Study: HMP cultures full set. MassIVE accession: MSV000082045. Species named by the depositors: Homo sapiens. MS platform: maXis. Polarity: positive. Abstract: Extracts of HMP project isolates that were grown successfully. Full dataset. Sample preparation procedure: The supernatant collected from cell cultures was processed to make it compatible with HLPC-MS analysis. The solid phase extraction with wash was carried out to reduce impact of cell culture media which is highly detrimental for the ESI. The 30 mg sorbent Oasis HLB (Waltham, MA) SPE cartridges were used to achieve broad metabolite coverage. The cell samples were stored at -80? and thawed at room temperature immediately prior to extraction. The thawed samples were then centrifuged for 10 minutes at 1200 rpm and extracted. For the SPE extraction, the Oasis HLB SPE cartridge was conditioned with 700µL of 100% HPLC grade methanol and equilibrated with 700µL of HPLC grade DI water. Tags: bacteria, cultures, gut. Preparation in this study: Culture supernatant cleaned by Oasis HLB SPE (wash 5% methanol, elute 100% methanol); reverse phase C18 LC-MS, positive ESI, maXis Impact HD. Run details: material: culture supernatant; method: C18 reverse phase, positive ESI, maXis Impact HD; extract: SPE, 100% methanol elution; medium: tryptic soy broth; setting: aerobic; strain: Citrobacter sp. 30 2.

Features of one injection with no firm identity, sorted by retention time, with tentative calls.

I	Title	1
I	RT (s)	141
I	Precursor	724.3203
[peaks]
120.074 24%
167.079 15%
185.090 17% C6H11N5O2+•
217.080 32%
437.206 99%
438.208 18%
508.243 14%
601.266 15% C26H41N4O12+
619.277 24% C26H43N4O13+
724.318 100% C31H46N7O13+ precursor
Annotation: Likely formula C31H45N7O13 ([M+H]+, ion C31H46N7O13+). Likely class: Polypeptides. (p = 0.88).
Ranked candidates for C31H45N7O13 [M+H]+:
  CC(NC(=O)C(CCC(=O)O)NC(=O)C(N)CO)C(=O)N1CCCC1C(=O)NC(CO)C(=O)NC(Cc1ccccc1)C(=O)NC(CO)C(=O)O (in silico) (16%)
  CC(NC(=O)C(CO)NC(=O)C(N)CCC(=O)O)C(=O)N1CCCC1C(=O)NC(CO)C(=O)NC(Cc1ccccc1)C(=O)NC(CO)C(=O)O (in silico) (4%)
  not listed (80%)

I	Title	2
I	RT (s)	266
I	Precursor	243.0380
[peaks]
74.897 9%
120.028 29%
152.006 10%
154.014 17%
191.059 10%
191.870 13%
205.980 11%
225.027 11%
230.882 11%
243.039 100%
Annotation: Neutral losses: H2O to 225.027. By mass alone: 154.014 C6H4NO4+.

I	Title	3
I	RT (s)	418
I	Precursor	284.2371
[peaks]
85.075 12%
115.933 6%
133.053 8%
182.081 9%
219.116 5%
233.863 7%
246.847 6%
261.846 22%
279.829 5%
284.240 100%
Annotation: No annotation.
